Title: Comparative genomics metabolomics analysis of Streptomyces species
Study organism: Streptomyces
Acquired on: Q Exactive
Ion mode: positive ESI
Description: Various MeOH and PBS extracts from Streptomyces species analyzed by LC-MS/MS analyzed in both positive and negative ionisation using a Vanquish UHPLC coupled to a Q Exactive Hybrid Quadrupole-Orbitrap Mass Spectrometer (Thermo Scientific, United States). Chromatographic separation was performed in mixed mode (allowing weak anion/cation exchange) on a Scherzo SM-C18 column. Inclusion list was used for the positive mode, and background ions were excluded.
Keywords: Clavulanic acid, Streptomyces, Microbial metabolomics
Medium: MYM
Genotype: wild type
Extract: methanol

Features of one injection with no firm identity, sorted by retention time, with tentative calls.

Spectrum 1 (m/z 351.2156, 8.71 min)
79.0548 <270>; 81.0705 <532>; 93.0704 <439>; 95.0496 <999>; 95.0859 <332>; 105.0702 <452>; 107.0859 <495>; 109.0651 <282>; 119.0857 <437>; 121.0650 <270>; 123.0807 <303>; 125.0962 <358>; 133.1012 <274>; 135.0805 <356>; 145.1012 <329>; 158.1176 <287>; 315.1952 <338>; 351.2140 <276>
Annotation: Precursor loses 2 H2O to 315.1952. Best ion formula, uncertain: C20H31O5+.

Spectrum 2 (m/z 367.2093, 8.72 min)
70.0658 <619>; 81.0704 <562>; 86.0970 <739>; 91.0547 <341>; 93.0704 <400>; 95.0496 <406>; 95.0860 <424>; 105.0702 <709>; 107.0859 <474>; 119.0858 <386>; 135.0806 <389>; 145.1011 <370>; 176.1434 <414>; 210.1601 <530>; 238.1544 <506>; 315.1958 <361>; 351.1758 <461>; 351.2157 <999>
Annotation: Fragments with one fitting formula: 107.0859 C8H11+, 105.0702 C8H9+, 95.0860 C7H11+, 95.0496 C6H7O+, 93.0704 C7H9+, 86.0970 C5H12N+, 81.0704 C6H9+, 70.0658 C4H8N+. Possible markers: 86.0970 (leucine or isoleucine immonium), 70.0658 (proline immonium). No confident formula. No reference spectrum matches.

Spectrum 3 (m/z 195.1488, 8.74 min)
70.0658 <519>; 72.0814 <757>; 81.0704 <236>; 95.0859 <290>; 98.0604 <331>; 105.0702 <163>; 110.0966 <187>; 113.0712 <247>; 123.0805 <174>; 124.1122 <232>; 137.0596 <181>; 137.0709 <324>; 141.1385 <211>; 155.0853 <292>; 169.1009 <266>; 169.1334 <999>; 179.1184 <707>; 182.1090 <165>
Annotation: Best ion formula, uncertain: C11H19N2O+. This scan alone may not settle the call.

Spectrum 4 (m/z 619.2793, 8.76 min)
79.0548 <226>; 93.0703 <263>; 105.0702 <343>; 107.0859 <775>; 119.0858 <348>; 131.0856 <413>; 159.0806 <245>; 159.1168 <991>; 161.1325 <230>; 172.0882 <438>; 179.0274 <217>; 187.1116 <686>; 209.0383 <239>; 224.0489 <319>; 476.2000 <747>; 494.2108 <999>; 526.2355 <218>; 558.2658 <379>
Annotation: Fragments with one fitting formula: 161.1325 C12H17+, 159.1168 C12H15+, 131.0856 C10H11+, 119.0858 C9H11+, 107.0859 C8H11+, 105.0702 C8H9+, 93.0703 C7H9+, 79.0548 C6H7+. Ranked ion formulas (unconfirmed): C30H43N4O8S+ (100% of fragment height). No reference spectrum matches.

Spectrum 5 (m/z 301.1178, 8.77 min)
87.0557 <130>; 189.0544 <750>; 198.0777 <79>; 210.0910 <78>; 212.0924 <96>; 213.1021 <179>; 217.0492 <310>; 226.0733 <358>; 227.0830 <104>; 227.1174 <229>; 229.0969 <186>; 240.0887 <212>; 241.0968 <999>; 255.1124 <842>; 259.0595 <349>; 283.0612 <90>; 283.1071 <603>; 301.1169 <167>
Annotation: Precursor loses H2O to 283.1071, CH2O2 to 255.1124, C2H4O2 to 241.0968, C2H2O3 to 227.1174. Ion C16H17N2O4+, likely [M+H]+ of C16H16N2O4; structure open.
Candidates for C16H16N2O4 [M+H]+, with the chance of each: C=CC1=C(C)C(=CC2=NC(=O)C(CCC(=O)O)=C2C)NC1=O, p=0.15 | something else, p=0.85

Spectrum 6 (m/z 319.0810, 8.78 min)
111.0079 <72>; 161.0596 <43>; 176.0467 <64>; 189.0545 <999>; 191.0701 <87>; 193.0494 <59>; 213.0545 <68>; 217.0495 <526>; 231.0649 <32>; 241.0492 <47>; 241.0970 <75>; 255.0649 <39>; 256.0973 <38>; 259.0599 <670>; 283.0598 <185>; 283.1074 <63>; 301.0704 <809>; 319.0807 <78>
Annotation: Precursor loses H2O to 301.0704, 2 H2O to 283.0598, C2H4O2 to 259.0599. [M+H]+ of C16H14O7, probably Octoketide 4b, Cc1cc(O)cc2c1C(=O)CC(O)(Cc1cc(=O)cc(O)o1)O2.
Candidates for C16H14O7 [M+H]+, with the chance of each: Octoketide 4b, Cc1cc(O)cc2c1C(=O)CC(O)(Cc1cc(=O)cc(O)o1)O2, p=0.71 | CC1(O)CC(=O)c2c(Cc3cc(O)cc(=O)o3)cc(O)cc2O1, p=0.04 | something else, p=0.25

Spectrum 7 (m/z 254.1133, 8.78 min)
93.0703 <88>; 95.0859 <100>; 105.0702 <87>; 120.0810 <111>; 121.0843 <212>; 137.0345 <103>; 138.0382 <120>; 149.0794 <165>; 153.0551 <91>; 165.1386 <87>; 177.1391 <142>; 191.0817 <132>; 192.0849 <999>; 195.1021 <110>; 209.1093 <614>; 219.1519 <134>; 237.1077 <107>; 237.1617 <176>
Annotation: Fragments with one fitting formula: 153.0551 C8H9O3+, 137.0345 C6H5N2O2+, 120.0810 C8H10N+, 95.0859 C7H11+, 93.0703 C7H9+. No confident formula. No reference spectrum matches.

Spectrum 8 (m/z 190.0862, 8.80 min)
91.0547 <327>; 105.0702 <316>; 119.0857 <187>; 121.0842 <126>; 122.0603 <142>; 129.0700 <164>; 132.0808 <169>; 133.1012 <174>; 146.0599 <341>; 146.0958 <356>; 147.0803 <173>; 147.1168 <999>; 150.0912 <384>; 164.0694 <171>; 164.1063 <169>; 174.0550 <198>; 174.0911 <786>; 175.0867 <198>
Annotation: Precursor loses HNCO to 147.0803, CO2 to 146.0958. Fragments: 146.0958 C10H12N+, 146.0599 C9H8NO+. Best ion formula, uncertain: C11H12NO2+.

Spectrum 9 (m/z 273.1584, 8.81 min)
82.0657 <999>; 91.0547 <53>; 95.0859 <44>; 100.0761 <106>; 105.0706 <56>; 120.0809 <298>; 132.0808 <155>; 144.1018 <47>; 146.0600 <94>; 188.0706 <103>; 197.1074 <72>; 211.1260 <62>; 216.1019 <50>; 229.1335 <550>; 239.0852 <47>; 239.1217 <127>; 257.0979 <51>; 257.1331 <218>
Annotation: Fragments with one fitting formula: 146.0600 C9H8NO+, 132.0808 C9H10N+, 120.0809 C8H10N+, 105.0706 C8H9+, 100.0761 C5H10NO+, 91.0547 C7H7+, 82.0657 C5H8N+. Possible markers: 120.0809 (phenylalanine immonium). No confident formula. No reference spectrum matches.

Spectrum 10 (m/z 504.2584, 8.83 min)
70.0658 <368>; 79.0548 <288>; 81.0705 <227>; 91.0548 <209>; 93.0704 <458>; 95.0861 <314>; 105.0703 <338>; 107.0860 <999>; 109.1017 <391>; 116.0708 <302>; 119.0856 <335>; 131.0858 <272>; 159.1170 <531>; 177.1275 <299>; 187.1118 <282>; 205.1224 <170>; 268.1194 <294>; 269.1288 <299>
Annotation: Ion C27H38NO8+, likely [M+H]+ of C27H37NO8; structure open.
Candidates for C27H37NO8 [M+H]+, with the chance of each: COC1CCC=C(C)C(=O)NC2=CC(=O)C(O)=C(C2=O)C2OC(C(C)C=C(C)C1O)C(OC)CC2C, p=0.29 | something else, p=0.71

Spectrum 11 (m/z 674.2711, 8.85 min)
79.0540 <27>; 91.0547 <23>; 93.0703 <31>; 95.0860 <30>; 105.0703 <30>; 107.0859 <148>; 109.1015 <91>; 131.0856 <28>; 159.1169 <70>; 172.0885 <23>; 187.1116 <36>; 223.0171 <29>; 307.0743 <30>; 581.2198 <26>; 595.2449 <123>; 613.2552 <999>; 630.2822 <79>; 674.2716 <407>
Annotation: Fragments with one fitting formula: 159.1169 C12H15+, 109.1015 C8H13+, 107.0859 C8H11+. Ranked ion formulas (unconfirmed): C23H48NO21+ (93% of fragment height). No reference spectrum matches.

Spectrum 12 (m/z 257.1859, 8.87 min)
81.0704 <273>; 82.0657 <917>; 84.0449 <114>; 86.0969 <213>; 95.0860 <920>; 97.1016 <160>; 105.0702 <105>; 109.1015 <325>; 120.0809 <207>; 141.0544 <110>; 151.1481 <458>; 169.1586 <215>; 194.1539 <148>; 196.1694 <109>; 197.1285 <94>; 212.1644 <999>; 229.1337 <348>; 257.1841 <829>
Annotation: Precursor loses CH3NO to 212.1644. Ranked ion formulas (unconfirmed): C13H25N2O3+ (94% of fragment height). Top candidate: [M+H]+ of C13H24N2O3. Under C13H25N2O3+: peaks explained: 212.1644 C12H22NO2+, 151.1481 C11H19+, 109.1015 C8H13+, 95.0860 C7H11+, 82.0657 C5H8N+, 81.0704 C6H9+. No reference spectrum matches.

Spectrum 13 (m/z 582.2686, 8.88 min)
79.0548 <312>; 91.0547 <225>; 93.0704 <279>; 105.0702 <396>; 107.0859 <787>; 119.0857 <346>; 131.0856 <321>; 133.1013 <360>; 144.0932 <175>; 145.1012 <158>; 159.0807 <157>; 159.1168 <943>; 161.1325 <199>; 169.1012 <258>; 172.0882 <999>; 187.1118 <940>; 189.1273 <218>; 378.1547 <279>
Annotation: Fragments with one fitting formula: 159.1168 C12H15+, 133.1013 C10H13+, 131.0856 C10H11+, 119.0857 C9H11+, 107.0859 C8H11+, 105.0702 C8H9+, 93.0704 C7H9+, 79.0548 C6H7+. Ranked ion formulas (unconfirmed): C32H40NO9+ (100% of fragment height). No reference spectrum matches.

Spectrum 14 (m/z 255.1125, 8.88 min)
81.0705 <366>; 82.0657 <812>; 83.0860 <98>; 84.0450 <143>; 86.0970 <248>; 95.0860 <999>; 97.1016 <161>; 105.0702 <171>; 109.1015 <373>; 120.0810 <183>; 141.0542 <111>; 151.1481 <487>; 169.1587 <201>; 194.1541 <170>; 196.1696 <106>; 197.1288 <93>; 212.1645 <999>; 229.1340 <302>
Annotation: The ion is C15H15N2O2+. This scan alone may not settle the call.

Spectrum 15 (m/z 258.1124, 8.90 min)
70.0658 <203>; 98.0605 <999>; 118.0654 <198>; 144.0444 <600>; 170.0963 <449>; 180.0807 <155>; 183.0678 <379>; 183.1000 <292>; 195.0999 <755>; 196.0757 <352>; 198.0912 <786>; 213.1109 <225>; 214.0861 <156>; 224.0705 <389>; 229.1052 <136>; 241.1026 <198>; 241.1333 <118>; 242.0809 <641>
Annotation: Precursor loses C2H4O2 to 198.0912. Best ion formula, uncertain: C15H16NO3+.

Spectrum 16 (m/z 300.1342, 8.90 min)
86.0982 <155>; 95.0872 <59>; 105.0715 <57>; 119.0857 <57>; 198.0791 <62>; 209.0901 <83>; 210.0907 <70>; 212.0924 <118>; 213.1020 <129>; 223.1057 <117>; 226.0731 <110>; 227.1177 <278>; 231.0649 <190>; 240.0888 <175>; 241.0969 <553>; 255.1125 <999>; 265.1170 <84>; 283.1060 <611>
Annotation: Precursor loses CH3NO to 255.1125. Ion C16H18N3O3+, likely [M+H]+ of C16H17N3O3; structure open.

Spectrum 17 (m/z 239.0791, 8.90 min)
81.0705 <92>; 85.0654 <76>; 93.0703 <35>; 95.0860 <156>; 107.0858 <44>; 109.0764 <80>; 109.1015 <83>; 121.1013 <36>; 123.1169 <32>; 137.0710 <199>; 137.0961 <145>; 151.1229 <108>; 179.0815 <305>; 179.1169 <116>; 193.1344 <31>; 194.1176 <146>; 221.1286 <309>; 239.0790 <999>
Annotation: The ion is C12H12N2NaO2+. Another ion of the same compound would help confirm this.

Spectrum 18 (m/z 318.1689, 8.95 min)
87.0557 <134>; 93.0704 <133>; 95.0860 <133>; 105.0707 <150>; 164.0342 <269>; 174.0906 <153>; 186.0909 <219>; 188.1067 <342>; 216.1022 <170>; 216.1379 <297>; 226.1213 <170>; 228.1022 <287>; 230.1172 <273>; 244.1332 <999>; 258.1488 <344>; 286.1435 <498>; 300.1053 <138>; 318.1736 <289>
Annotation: Precursor loses CH4O to 286.1435, C2H4O2 to 258.1488. Fragments with one fitting formula: 95.0860 C7H11+, 93.0704 C7H9+, 87.0557 C3H7N2O+. Ranked ion formulas (unconfirmed): C18H24NO4+ (66% of fragment height). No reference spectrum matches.

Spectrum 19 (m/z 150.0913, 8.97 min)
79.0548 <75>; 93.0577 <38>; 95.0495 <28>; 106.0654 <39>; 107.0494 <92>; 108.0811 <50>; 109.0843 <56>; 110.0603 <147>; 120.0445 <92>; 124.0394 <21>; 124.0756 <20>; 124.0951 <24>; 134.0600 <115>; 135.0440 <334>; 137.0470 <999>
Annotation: Best ion formula, uncertain: C9H12NO+. Some main peaks are unassigned, so the spectrum may be mixed.

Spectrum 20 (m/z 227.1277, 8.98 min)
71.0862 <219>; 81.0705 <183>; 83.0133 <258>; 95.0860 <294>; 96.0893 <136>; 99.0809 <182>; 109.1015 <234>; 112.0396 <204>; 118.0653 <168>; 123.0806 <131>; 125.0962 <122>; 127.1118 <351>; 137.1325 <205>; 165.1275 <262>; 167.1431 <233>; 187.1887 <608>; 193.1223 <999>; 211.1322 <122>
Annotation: Precursor loses C5H8O4 to 95.0860, C6H10O4 to 81.0705. Ion C12H19O4+, likely [M+H]+ of C12H18O4; structure open.

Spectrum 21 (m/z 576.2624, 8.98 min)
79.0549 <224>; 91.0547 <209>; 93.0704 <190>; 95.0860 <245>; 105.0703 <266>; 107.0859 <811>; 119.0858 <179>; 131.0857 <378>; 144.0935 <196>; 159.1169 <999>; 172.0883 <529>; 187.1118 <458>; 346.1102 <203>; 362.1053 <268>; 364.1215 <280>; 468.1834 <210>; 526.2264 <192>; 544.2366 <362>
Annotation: Precursor loses CH4O to 544.2366. Fragments with one fitting formula: 159.1169 C12H15+, 131.0857 C10H11+, 107.0859 C8H11+, 105.0703 C8H9+, 95.0860 C7H11+, 93.0704 C7H9+, 91.0547 C7H7+, 79.0549 C6H7+. Possible markers: 91.0547 (benzyl or tropylium). Ranked ion formulas (unconfirmed): C30H42NO8S+ (96% of fragment height). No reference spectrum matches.

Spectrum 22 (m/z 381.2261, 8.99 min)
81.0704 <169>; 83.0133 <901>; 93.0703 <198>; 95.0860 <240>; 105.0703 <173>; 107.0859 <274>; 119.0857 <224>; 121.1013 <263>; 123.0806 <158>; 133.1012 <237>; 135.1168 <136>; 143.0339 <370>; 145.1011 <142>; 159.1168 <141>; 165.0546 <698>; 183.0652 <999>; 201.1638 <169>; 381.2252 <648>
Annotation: Precursor loses C6H12O6 to 201.1638. Ranked ion formulas (unconfirmed): C21H33O6+ (97% of fragment height). Under C21H33O6+: fragments: 183.0652 C9H11O4+, 165.0546 C9H9O3+, 143.0339 C6H7O4+, 121.1013 C9H13+, 107.0859 C8H11+, 83.0133 C4H3O2+. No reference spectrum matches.

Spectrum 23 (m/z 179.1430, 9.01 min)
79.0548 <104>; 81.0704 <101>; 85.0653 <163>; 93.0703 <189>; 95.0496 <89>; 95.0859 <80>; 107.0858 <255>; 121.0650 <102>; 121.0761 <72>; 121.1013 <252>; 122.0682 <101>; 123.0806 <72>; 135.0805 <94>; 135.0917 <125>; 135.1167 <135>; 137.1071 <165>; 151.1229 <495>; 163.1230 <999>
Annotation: Best ion formula, uncertain: C12H19O+. Some main peaks are unassigned, so the spectrum may be mixed.

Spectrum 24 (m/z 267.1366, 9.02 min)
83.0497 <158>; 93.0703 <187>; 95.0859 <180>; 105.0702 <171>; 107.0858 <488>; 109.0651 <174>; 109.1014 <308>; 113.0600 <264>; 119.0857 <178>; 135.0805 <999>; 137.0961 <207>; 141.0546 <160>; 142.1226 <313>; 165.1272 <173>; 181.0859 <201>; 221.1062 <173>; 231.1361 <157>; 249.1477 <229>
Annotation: Fragments with one fitting formula: 142.1226 C8H16NO+, 137.0961 C9H13O+, 135.0805 C9H11O+, 113.0600 C6H9O2+, 109.1014 C8H13+, 107.0858 C8H11+, 95.0859 C7H11+, 93.0703 C7H9+. No confident formula. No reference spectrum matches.

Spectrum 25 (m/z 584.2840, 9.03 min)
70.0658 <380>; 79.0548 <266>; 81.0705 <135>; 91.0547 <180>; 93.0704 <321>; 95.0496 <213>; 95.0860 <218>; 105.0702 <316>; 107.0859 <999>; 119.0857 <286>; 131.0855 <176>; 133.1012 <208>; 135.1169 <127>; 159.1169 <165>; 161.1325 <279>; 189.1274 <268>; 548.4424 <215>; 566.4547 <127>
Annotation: Fragments with one fitting formula: 161.1325 C12H17+, 119.0857 C9H11+, 107.0859 C8H11+, 105.0702 C8H9+, 95.0860 C7H11+, 95.0496 C6H7O+, 93.0704 C7H9+, 79.0548 C6H7+. Ranked ion formulas (unconfirmed): C32H42NO9+ (82% of fragment height). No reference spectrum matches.
